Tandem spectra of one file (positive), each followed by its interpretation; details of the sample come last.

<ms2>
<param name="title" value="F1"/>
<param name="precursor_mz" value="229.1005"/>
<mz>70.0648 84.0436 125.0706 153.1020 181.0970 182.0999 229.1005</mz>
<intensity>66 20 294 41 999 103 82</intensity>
<annotation>"C4H8N+" "" "C6H9N2O+" "C8H13N2O+" "C9H13N2O2+" "" "C10H17N2O2S+ (precursor)"</annotation>
</ms2>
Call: [M+H]+ of C10H16N2O2S; a weak lead is cyclo(methionylpropyl), CSCCC1NC(=O)C2CCCN2C1=O or something close to it. (p = 0.60). Elutes at 1.8 min.
Candidates for C10H16N2O2S [M+H]+, with the chance of each: cyclo(methionylpropyl), CSCCC1NC(=O)C2CCCN2C1=O 60%; other 40%

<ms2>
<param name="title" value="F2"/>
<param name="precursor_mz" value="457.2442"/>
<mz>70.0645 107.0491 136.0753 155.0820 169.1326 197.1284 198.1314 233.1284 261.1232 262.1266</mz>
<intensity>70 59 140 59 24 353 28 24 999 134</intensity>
<annotation>"C4H8N+" "C7H7O+" "C8H10NO+" "C7H11N2O2+" "" "C10H17N2O2+" "" "" "C14H17N2O3+" ""</annotation>
</ms2>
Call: [M+H]+ of C24H32N4O5; a weak lead is Mabetailiamide, CC(C)C1NC(=O)C2CCCN2C(=O)C(Cc2ccc(O)cc2)NC(=O)C2CCCN2C1=O or something close to it. Likely class: Carboxylic acids and derivatives. (p = 0.60). Elutes at 1.8 min.
Candidates for C24H32N4O5 [M+H]+, with the chance of each: Mabetailiamide, CC(C)C1NC(=O)C2CCCN2C(=O)C(Cc2ccc(O)cc2)NC(=O)C2CCCN2C1=O 60%; other 40%

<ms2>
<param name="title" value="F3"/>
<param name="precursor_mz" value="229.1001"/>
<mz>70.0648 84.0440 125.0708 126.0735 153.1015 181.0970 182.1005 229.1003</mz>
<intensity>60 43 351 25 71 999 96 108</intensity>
<annotation>"C4H8N+" "C4H6NO+" "C6H9N2O+" "" "C8H13N2O+" "C9H13N2O2+" "" "C10H17N2O2S+ (precursor)"</annotation>
</ms2>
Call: [M+H]+ of C10H16N2O2S; a weak lead is cyclo(methionylpropyl), CSCCC1NC(=O)C2CCCN2C1=O or something close to it. (p = 0.60). Elutes at 2.3 min.
Candidates for C10H16N2O2S [M+H]+, with the chance of each: cyclo(methionylpropyl), CSCCC1NC(=O)C2CCCN2C1=O 60%; other 40%

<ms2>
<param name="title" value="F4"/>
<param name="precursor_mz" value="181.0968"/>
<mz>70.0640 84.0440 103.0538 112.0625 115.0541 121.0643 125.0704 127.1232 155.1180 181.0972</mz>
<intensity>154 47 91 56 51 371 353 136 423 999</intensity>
<annotation>"C4H8N+" "C4H6NO+" "C8H7+" "" "" "C8H9O+" "C6H9N2O+" "" "" "C9H13N2O2+ (precursor)"</annotation>
</ms2>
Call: The ion is C9H13N2O2+. May be an in-source fragment. (p = 0.94). Elutes at 2.3 min.

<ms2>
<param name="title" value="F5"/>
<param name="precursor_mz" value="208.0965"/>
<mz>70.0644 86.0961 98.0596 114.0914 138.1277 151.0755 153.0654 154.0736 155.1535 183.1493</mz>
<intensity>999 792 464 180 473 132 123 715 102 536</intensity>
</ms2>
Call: Fragments with one fitting formula: 114.0914 C6H12NO+, 86.0961 C5H12N+, 70.0644 C4H8N+. No formula scored well. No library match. Elutes at 2.8 min.

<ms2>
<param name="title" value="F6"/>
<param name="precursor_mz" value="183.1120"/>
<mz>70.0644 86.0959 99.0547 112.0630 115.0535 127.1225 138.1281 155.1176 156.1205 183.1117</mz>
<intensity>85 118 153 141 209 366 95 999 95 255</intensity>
<annotation>"C4H8N+" "C5H12N+" "C4H7N2O+" "" "" "C7H15N2+" "" "C8H15N2O+" "" "C9H15N2O2+ (precursor)"</annotation>
</ms2>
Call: C9H15N2O2+; most likely C9H14N2O2 as [M+H]+. No structure assigned. (p = 0.79). Elutes at 3.0 min.
Candidates for C9H14N2O2 [M+H]+, with the chance of each: Cyclo(dehydroala-Leu), C=C1NC(=O)C(CC(C)C)NC1=O 25%; Brevibactin B, CC=C1NC(=O)C(C(C)C)NC1=O 4%; other 71%

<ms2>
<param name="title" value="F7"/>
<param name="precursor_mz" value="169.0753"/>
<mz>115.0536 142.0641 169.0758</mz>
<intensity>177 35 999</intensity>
<annotation>"C9H7+" "C10H8N+" "C11H9N2+ (precursor)"</annotation>
</ms2>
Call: Tentatively Norharman, c1ccc2c(c1)[nH]c1cnccc12 (C11H8N2, [M+H]+). (p = 0.54). Elutes at 3.3 min.
Candidates for C11H8N2 [M+H]+, with the chance of each: Norharman, c1ccc2c(c1)[nH]c1cnccc12 54%; 5-Carboline, c1ccc2c(c1)[nH]c1ccncc12 4%; other 42%

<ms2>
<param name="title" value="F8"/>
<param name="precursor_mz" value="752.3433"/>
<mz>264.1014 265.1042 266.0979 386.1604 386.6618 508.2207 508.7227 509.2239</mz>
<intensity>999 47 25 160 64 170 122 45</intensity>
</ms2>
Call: Ion formula probably C35H51N7NaO8S+. Another ion of the same compound would help confirm this. (p = 0.72). Elutes at 4.0 min.

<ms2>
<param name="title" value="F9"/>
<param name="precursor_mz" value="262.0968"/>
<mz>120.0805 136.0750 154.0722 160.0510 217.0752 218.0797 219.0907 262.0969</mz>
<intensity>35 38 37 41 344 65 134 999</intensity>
<annotation>"" "" "" "C8H6N3O+" "C15H9N2+" "" "C15H11N2+" "C16H12N3O+ (precursor)"</annotation>
</ms2>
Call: C16H12N3O+; most likely C16H11N3O as [M+H]+. No structure assigned. (p = 0.88). Elutes at 4.0 min.
Candidates for C16H11N3O [M+H]+, with the chance of each: 10H-indolo[3,2-b]quinoline-11-carboxamide, NC(=O)c1c2ccccc2nc2c1[nH]c1ccccc12 49%; 5-cyanobenzo[b][1]benzazepine-11-carboxamide, N#CC1=Cc2ccccc2N(C(N)=O)c2ccccc21 3%; other 48%

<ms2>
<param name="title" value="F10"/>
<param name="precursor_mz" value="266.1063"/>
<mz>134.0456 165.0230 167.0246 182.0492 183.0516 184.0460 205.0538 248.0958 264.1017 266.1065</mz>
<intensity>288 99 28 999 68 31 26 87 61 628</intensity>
<annotation>"C5H4N5+" "C6H5N4S+ (*c1nc(SC)nc2nc[nH]c12)" "" "C6H8N5S+ (*Nc1nc(SC)nc2nc[nH]c12)" "" "" "" "C11H14N5S+" "" ""</annotation>
</ms2>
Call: Likely CSc1nc(NCC=C(C)CO)c2[nH]cnc2n1 (C11H15N5OS, [M+H]+). Likely class: Imidazopyrimidines. (p = 0.73). Elutes at 4.3 min.
Candidates for C11H15N5OS [M+H]+, with the chance of each: CSc1nc(NCC=C(C)CO)c2[nH]cnc2n1 73%; other 27%

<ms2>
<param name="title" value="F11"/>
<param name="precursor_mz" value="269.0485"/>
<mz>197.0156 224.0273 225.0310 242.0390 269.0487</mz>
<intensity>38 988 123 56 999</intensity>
<annotation>"" "" "" "C12H8N3OS+" "C13H9N4OS+ (precursor)"</annotation>
</ms2>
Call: Ion formula probably C13H9N4OS+. (p = 0.51). Elutes at 4.6 min.
Candidates for C13H8N4OS [M+H]+, with the chance of each: NC(=O)c1nc(C#Cc2cccs2)c2cc[nH]c2n1 22%; other 78%

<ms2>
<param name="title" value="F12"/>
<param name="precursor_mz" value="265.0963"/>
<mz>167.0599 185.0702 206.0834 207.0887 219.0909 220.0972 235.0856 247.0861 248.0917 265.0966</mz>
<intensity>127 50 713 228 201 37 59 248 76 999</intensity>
<annotation>"C11H7N2+ (*c1nccc2c1[nH]c1ccccc12)" "C11H9N2O+" "C14H10N2+•" "" "C15H11N2+" "" "C15H11N2O+" "C16H11N2O+" "" "C16H13N2O2+ (precursor)"</annotation>
</ms2>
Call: Likely Perlolyrine, OCc1ccc(-c2nccc3c2[nH]c2ccccc23)o1 (C16H12N2O2, [M+H]+). (p = 0.74). Elutes at 4.8 min.
Candidates for C16H12N2O2 [M+H]+, with the chance of each: Perlolyrine, OCc1ccc(-c2nccc3c2[nH]c2ccccc23)o1 74%; other 26%

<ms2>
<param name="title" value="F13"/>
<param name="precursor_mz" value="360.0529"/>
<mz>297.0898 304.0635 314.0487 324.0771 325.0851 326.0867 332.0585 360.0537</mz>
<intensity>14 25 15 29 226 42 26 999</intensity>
<annotation>"" "C18H11ClN3+" "C19H9ClN3+" "" "C20H11N3O2+•" "" "C19H11ClN3O+" "C20H11ClN3O2+ (precursor)"</annotation>
</ms2>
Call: C20H11ClN3O2+; most likely C20H10ClN3O2 as [M+H]+. No structure assigned. Likely class: Indoles and derivatives. (p = 0.74). Elutes at 7.0 min.

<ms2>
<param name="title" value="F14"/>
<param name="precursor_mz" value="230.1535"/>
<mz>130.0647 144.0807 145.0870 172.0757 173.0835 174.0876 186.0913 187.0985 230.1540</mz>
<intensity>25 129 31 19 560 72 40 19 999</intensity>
<annotation>"C9H8N+" "C10H10N+" "" "" "C11H11NO+•" "" "C12H12NO+" "" "C15H20NO+ (precursor)"</annotation>
</ms2>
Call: Tentatively 3-Methyl-2-pentyl-1H-quinolin-4-one, CCCCCc1[nH]c2ccccc2c(=O)c1C (C15H19NO, [M+H]+). Likely class: Quinolines and derivatives. (p = 0.62). Elutes at 7.4 min.
Candidates for C15H19NO [M+H]+, with the chance of each: 3-Methyl-2-pentyl-1H-quinolin-4-one, CCCCCc1[nH]c2ccccc2c(=O)c1C 62%; 1-Methyl-2-pentyl-4(1H)-quinolinone, CCCCCc1cc(=O)c2ccccc2n1C 4%; 2-methyl-3-pentyl-1H-quinolin-4-one, CCCCCc1c(C)[nH]c2ccccc2c1=O 4%; other 30%

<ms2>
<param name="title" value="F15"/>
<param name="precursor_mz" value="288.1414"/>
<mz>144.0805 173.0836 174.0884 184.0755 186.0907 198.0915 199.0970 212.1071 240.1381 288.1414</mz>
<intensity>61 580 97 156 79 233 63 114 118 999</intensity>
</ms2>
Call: Precursor loses CH4S to 240.1381. Tentative formulas, best first: C17H22NOS+ (score 0.80, explains 82%). The first would be C17H21NOS as [M+H]+. If C17H22NOS+: peaks explained: 240.1381 C16H18NO+, 212.1071 C14H14NO+, 198.0915 C13H12NO+, 186.0907 C12H12NO+, 184.0755 C12H10NO+, 144.0805 C10H10N+. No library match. Elutes at 7.7 min.

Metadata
Source: Burkholderia
Instrument: impact
Extract: ethyl acetate
Medium: LB
Time: 48 h
Strain: Burkholderia ambifaria H14274
Title: Burkholderia trimethoprim LB
